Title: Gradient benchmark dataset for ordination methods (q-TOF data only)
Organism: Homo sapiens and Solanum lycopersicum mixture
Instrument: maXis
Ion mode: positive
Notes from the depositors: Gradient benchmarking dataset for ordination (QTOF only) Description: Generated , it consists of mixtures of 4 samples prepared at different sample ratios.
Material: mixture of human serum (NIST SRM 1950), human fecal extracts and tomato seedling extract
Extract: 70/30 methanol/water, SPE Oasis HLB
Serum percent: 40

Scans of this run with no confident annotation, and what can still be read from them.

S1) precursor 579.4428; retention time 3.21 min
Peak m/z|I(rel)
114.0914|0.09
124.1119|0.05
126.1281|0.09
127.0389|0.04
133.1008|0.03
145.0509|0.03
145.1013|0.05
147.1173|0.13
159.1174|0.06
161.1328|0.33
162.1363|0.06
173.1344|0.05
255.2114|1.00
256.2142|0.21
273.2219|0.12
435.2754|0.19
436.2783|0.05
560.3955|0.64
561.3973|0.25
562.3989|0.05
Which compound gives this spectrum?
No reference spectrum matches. Formula: undetermined. Small ions: 161.1328 C12H17+, 159.1174 C12H15+, 147.1173 C11H15+, 126.1281 C8H16N+, 114.0914 C6H12NO+.

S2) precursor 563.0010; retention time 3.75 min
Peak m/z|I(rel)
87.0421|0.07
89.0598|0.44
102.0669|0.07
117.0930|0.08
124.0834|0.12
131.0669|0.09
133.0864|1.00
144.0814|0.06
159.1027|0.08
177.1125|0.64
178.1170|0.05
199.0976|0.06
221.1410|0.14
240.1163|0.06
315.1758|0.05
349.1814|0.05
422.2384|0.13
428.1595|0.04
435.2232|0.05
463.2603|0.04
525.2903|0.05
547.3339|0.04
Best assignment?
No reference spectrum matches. Formula: undetermined. Small ions: 133.0864 C6H13O3+, 89.0598 C4H9O2+.

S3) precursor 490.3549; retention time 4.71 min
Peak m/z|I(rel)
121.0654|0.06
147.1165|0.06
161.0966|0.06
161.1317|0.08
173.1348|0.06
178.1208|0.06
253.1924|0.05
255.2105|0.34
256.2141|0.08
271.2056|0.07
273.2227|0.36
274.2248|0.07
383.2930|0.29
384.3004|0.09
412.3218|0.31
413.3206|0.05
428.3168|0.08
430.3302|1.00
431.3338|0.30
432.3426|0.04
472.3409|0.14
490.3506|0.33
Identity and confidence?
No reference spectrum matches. Formula: undetermined. Small ions: 161.1317 C12H17+, 147.1165 C11H15+, 121.0654 C8H9O+.

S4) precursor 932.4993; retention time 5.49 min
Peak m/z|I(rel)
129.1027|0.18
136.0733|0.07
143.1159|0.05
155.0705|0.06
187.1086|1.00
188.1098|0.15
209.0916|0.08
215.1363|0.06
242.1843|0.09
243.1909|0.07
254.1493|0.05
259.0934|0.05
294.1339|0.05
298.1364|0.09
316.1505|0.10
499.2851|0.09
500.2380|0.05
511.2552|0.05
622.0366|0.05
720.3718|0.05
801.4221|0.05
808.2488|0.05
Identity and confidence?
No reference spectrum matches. Formula: undetermined. Small ions: 155.0705 C8H11O3+, 129.1027 C6H13N2O+.

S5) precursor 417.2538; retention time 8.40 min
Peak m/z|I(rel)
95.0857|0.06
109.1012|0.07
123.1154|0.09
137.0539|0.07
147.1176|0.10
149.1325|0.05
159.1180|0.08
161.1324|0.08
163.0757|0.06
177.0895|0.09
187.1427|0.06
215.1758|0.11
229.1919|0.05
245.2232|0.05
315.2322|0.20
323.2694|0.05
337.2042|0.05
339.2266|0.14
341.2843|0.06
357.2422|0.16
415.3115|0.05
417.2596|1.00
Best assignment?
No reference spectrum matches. Formula: undetermined. Small ions: 161.1324 C12H17+, 149.1325 C11H17+, 109.1012 C8H13+, 95.0857 C7H11+.

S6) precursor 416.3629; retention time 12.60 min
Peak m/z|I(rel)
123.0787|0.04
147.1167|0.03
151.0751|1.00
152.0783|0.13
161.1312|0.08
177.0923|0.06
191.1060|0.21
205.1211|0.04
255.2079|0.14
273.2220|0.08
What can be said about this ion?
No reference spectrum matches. Tentative formulas, best first: C24H51NO2P+, score 0.17.

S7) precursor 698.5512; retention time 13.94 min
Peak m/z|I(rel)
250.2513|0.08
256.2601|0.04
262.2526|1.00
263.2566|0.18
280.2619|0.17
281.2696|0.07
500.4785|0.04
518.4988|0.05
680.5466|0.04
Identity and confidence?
A weak lead: HexCer 34:2;O2, C40H75NO8, [M+H]+. A better scan would help confirm this. (p = 0.55).
Peaks:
- 262.2526 C18H32N+

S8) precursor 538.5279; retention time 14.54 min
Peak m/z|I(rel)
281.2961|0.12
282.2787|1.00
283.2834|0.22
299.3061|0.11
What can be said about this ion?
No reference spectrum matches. Tentative formulas, best first: C33H68N3O2+, score 0.30.
